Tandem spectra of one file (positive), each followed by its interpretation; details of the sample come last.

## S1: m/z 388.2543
89.062 <0.038>
133.089 <0.078>
177.112 <0.067> = C8H17O4+
207.137 <0.149> = C13H19O2+
208.148 <0.047>
221.137 <0.040>
262.910 <0.031>
371.227 <1.000> = C16H35O9+
372.230 <0.163>
388.254 <0.399> = C16H38NO9+ precursor
ID: Likely Octaethylene glycol, OCCOCCOCCOCCOCCOCCOCCOCCO (C16H34O9, [M+NH4]+). Likely class: Organooxygen compounds. (p = 0.85). RT 158 s.
Ranked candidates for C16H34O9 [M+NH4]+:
Octaethylene glycol, OCCOCCOCCOCCOCCOCCOCCOCCO (0.85)
not listed (0.15)

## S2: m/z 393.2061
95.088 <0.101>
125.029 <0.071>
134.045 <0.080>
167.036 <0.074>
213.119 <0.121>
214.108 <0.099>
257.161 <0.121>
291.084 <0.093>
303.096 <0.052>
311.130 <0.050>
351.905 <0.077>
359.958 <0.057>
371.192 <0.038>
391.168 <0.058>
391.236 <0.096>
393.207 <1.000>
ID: Best ion formula, uncertain: C16H34NaO9+. This ion alone may not settle the call. RT 147 s.

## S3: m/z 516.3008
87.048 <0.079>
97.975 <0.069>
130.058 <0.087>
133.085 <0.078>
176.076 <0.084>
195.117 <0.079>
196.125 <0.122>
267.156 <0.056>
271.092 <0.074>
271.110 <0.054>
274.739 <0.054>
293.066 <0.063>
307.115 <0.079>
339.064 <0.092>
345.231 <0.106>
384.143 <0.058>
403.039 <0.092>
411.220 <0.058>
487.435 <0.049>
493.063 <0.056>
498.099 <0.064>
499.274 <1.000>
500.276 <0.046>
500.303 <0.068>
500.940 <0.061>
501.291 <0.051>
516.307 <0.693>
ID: Neutral losses: NH3 to 499.274. RT 170 s.

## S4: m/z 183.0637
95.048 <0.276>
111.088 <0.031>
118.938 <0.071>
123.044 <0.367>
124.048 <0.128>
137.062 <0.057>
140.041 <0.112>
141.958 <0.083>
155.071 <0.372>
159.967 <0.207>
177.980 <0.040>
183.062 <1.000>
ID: Ranked ion formulas (unconfirmed): C9H11O4+, score 0.60. Top candidate: [M+H]+ of C9H10O4. Under C9H11O4+: main product ions: 155.071 C8H11O3+, 123.044 C7H7O2+, 95.048 C6H7O+. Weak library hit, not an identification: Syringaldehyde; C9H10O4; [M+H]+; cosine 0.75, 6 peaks. RT 169 s.

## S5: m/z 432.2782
89.063 <0.033>
133.086 <0.211> = C6H13O3+
177.111 <0.102> = C8H17O4+
283.172 <0.044>
365.091 <0.036>
371.230 <0.043> = C16H35O9+
397.246 <0.034>
415.253 <1.000> = C18H39O10+
416.255 <0.177>
417.267 <0.046>
432.278 <0.779> = C18H42NO10+ precursor
ID: Likely Nonaethylene glycol, OCCOCCOCCOCCOCCOCCOCCOCCOCCO (C18H38O10, [M+NH4]+). Likely class: Organooxygen compounds. (p = 0.84). RT 165 s.
Ranked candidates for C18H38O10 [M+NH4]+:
Nonaethylene glycol, OCCOCCOCCOCCOCCOCCOCCOCCOCCO (0.84)
not listed (0.16)

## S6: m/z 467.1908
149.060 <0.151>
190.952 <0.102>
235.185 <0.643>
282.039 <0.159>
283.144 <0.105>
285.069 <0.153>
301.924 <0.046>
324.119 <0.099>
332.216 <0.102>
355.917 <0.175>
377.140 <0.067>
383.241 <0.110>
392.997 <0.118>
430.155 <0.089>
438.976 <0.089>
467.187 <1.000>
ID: Best ion formula, uncertain: C21H32NaO10+. This ion alone may not settle the call. Some main peaks are unassigned, so the spectrum may be mixed. RT 161 s.

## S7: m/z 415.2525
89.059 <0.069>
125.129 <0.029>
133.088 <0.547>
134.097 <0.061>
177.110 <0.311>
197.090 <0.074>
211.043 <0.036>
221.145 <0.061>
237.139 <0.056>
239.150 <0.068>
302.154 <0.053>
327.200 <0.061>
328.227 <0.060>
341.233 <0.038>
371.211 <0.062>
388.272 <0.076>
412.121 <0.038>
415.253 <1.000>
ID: The ion is C18H39O10+. RT 165 s.

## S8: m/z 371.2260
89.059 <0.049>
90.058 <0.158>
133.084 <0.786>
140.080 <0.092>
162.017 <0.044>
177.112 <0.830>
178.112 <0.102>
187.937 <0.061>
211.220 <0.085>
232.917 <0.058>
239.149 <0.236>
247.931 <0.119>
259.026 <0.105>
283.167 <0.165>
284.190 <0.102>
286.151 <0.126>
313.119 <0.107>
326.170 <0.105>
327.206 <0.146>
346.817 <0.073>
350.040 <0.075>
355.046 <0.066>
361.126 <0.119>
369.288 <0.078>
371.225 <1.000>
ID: The ion is C16H35O9+. Some main peaks are unassigned, so the spectrum may be mixed. RT 158 s.

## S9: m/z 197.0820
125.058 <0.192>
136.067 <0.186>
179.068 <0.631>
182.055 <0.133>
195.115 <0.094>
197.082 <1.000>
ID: Best ion formula, uncertain: C10H13O4+. This scan alone may not settle the call. RT 147 s.

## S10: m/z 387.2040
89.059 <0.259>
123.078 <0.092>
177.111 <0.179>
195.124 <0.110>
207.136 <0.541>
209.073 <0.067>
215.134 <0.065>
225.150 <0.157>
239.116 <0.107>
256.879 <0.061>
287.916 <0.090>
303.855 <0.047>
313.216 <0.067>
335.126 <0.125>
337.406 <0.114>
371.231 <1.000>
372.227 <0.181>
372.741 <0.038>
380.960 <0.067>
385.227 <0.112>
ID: Best ion formula, uncertain: C19H31O8+. This scan alone may not settle the call. Some main peaks are unassigned, so the spectrum may be mixed. RT 155 s.

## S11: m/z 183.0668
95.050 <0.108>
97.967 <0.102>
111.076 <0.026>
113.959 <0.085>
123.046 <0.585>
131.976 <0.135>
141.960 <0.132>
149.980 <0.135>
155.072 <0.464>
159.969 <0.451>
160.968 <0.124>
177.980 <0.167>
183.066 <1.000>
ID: Neutral losses: CO to 155.072, C2H4O2 to 123.046. Low-mass fragments fit 95.050 C6H7O+. RT 169 s.

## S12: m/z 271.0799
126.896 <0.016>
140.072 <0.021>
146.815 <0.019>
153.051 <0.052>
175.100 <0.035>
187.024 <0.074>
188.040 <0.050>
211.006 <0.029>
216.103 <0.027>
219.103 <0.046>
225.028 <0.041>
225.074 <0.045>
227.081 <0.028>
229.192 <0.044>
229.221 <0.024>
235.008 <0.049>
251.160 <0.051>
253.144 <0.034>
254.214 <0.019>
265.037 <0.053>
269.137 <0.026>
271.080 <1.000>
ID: Best ion formula, uncertain: C10H16NaO7+. This ion alone may not settle the call. RT 168 s.

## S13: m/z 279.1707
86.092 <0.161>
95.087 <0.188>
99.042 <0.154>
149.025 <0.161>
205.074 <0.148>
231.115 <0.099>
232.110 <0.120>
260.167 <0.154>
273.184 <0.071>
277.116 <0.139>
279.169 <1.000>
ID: The ion is C15H23N2O3+. This scan alone may not settle the call. RT 163 s.

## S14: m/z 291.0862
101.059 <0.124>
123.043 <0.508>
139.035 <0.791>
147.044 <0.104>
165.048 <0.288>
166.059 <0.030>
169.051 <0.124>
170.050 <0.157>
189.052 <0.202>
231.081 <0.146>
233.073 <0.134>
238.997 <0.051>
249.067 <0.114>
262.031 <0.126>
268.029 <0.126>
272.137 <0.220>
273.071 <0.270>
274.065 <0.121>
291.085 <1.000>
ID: The ion is C15H15O6+. Some main peaks are unassigned, so the spectrum may be mixed. RT 139 s.

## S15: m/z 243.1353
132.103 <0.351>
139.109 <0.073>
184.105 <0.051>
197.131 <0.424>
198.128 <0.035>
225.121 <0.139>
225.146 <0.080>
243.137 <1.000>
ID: Neutral losses: CH2O2 to 197.131. Low-mass fragments fit 132.103 C6H14NO2+. RT 153 s.

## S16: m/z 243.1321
85.045 <0.127>
99.047 <0.100>
103.098 <0.116>
132.100 <0.147>
165.020 <0.122>
169.126 <0.092>
179.030 <0.159>
197.129 <1.000> = C10H17N2O2+
202.187 <0.100>
243.133 <0.809> = C11H19N2O4+ precursor
ID: Likely formula C11H18N2O4 ([M+H]+, ion C11H19N2O4+). This scan alone may not settle the call. (p = 0.90). RT 148 s.
Ranked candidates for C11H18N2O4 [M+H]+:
Pyroglutamylleucine, CC(C)CC(NC(=O)C1CCC(=O)N1)C(=O)O (0.39)
PyroglutamylIsoleucine, CCC(C)C(NC(=O)C1CCC(=O)N1)C(=O)O (0.19)
not listed (0.42)

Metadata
Organism or sample type: Homo sapiens
Mass spectrometer: maXis
Preparation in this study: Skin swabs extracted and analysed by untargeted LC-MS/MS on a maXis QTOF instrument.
Clinical group: psoriasis
Material: skin swab
Title: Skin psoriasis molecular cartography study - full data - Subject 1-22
Tags: Skin, Psoriasis
MassIVE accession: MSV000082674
